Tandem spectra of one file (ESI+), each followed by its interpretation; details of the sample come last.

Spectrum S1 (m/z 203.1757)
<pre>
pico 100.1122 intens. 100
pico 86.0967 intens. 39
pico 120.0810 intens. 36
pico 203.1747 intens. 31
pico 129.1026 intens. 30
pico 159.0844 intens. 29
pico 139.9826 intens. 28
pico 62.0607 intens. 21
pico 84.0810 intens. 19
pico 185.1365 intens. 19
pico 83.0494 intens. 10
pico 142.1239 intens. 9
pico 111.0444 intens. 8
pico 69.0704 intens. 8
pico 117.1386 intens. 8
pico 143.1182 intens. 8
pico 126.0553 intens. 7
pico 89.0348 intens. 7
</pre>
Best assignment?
C10H23N2O2+; most likely C10H22N2O2 as [M+H]+. No structure assigned. Estimated probability 0.86. Elutes at 108 s.
Peak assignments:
m/z 62.0607 C2H8NO+
m/z 69.0704 C5H9+
m/z 83.0494 C5H7O+
m/z 84.0810 C5H10N+
m/z 86.0967 C5H12N+
m/z 89.0348 C2H5N2O2+
m/z 100.1122 C6H14N+
m/z 111.0444 C6H7O2+
m/z 117.1386 C6H17N2+
m/z 129.1026 C6H13N2O+
m/z 143.1182 C7H15N2O+
m/z 203.1747 C10H23N2O2+ precursor
Chance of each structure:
0.07 2-(Diethylamino)ethyl methacrylate, C=C(C)C(=O)OCCN(CC)CC as [M+NH4]+
0.05 N-(3-hydroxypentyl)-N-pentylnitrous amide, CCCCCN(CCC(O)CC)N=O as [M+H]+
0.88 none of these

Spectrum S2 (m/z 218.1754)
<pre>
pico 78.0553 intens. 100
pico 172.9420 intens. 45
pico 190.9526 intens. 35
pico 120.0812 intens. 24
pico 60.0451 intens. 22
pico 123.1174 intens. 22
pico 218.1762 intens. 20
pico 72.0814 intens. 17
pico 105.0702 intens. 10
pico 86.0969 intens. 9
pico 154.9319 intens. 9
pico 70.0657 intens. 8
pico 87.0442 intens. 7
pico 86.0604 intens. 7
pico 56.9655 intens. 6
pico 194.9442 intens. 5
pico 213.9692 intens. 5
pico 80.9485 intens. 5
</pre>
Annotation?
Best ion formula, uncertain: C11H24NO3+. Estimated probability 0.61. Elutes at 107 s.
Peak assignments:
m/z 60.0451 C2H6NO+
m/z 70.0657 C4H8N+
m/z 72.0814 C4H10N+
m/z 78.0553 C2H8NO2+
m/z 86.0604 C4H8NO+
m/z 86.0969 C5H12N+
m/z 87.0442 C4H7O2+
m/z 105.0702 C8H9+
m/z 120.0812 C8H10N+
m/z 123.1174 C9H15+
m/z 218.1762 C11H24NO3+ precursor

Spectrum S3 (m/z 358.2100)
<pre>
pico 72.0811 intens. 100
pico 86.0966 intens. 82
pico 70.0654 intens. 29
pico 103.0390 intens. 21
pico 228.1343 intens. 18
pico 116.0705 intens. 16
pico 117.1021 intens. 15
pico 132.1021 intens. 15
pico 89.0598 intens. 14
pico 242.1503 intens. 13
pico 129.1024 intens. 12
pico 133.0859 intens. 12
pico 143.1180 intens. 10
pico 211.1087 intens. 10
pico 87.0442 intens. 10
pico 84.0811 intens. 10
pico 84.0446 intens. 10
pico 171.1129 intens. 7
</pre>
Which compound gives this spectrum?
Low-mass fragments fit 117.1021 C5H13N2O+, 116.0705 C5H10NO2+, 103.0390 C4H7O3+, 89.0598 C4H9O2+, 87.0442 C4H7O2+, 86.0966 C5H12N+, 84.0811 C5H10N+, 84.0446 C4H6NO+, 72.0811 C4H10N+, 70.0654 C4H8N+. Possible markers: 86.0966 (leucine or isoleucine immonium), 70.0654 (proline immonium). Elutes at 104 s.

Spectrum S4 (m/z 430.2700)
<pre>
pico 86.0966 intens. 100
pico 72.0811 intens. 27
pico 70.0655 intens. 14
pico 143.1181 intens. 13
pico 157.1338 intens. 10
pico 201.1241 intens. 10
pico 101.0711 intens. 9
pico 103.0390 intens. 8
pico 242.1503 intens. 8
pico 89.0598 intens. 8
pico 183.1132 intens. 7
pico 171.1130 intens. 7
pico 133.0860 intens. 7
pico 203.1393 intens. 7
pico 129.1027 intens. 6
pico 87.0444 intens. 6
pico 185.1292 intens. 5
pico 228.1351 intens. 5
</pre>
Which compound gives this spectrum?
Low-mass fragments fit 129.1027 C6H13N2O+, 103.0390 C4H7O3+, 101.0711 C4H9N2O+, 89.0598 C4H9O2+, 87.0444 C4H7O2+, 86.0966 C5H12N+, 72.0811 C4H10N+, 70.0655 C4H8N+. Possible markers: 86.0966 (leucine or isoleucine immonium). Tentative formulas, best first: C24H36N3O4+ (score 0.38, explains 97%). Elutes at 109 s.

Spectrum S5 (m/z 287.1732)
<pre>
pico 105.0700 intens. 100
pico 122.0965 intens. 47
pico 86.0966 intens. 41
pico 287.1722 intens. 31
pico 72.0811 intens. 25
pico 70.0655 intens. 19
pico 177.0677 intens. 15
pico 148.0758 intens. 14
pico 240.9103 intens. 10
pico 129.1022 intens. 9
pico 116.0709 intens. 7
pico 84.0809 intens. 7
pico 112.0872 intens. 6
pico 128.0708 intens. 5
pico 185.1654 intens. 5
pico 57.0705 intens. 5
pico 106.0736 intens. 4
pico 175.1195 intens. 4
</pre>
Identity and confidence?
C12H23N4O4+; most likely C12H22N4O4 as [M+H]+. No structure assigned. Likely class: Carboxylic acids and derivatives. This scan alone may not settle the call. Estimated probability 0.79. Elutes at 105 s.
Peak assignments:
m/z 57.0705 C4H9+
m/z 70.0655 C4H8N+
m/z 72.0811 C4H10N+
m/z 84.0809 C5H10N+
m/z 86.0966 C5H12N+
m/z 105.0700 C8H9+
m/z 112.0872 C5H10N3+
m/z 116.0709 C5H10NO2+
m/z 122.0965 C8H12N+
m/z 128.0708 C6H10NO2+
m/z 129.1022 C6H13N2O+
m/z 148.0758 C9H10NO+
m/z 175.1195 C6H15N4O2+
m/z 185.1654 C10H21N2O+
m/z 287.1722 C12H23N4O4+ precursor

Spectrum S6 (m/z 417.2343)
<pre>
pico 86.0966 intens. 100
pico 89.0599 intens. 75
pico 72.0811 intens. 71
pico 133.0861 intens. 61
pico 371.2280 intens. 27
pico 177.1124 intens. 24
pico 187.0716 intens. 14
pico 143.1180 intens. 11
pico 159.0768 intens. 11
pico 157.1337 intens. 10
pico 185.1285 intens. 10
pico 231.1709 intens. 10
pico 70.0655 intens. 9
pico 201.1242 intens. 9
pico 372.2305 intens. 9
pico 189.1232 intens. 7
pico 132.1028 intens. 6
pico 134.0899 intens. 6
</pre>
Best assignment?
C18H33N4O7+; most likely C18H32N4O7 as [M+H]+. No structure assigned. This scan alone may not settle the call. Estimated probability 0.90. Elutes at 107 s.
Peak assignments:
m/z 70.0655 C4H8N+
m/z 72.0811 C4H10N+
m/z 86.0966 C5H12N+
m/z 89.0599 C4H9O2+
m/z 132.1028 C6H14NO2+
m/z 133.0861 C6H13O3+
m/z 143.1180 C7H15N2O+
m/z 157.1337 C8H17N2O+
m/z 159.0768 C6H11N2O3+
m/z 177.1124 C8H17O4+
m/z 185.1285 C9H17N2O2+
m/z 187.0716 C7H11N2O4+
m/z 189.1232 C8H17N2O3+
m/z 201.1242 C9H17N2O3+
m/z 231.1709 C11H23N2O3+
m/z 371.2280 C17H31N4O5+

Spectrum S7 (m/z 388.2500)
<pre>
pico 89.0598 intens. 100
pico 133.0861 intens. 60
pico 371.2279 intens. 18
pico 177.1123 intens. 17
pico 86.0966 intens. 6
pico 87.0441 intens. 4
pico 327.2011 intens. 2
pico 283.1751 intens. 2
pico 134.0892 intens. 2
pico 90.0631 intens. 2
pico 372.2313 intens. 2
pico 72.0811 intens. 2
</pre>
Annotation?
Low-mass fragments fit 89.0598 C4H9O2+, 86.0966 C5H12N+. Possible markers: 89.0598 (polyethylene glycol unit). Tentative formulas, best first: C20H38NO4S+ (score 0.13, explains 71%). Elutes at 106 s.

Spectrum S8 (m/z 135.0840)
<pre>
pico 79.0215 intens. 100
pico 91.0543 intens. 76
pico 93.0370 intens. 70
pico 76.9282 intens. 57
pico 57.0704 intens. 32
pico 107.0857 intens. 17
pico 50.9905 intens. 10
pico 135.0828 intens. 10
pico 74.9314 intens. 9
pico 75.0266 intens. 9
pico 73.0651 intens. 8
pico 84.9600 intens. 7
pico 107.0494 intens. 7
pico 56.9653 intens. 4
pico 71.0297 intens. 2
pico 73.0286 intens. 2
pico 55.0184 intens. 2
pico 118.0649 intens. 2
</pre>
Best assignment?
C6H15OS+; most likely C6H14OS as [M+H]+. No structure assigned. Estimated probability 0.89. Elutes at 99 s.
Peak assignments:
m/z 50.9905 H3OS+
m/z 57.0704 C4H9+
m/z 73.0651 C4H9O+
m/z 75.0266 C3H7S+
m/z 79.0215 C2H7OS+
m/z 93.0370 C3H9OS+
m/z 135.0828 C6H15OS+ precursor

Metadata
Source given for the study: environmental samples
Instrument: Q Exactive
Preparation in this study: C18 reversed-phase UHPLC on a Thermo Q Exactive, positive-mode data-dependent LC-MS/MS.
Sample metadata: method: C18 reversed-phase UHPLC, Q Exactive, positive mode
Title: EMP 500 Metabolomics
Tags: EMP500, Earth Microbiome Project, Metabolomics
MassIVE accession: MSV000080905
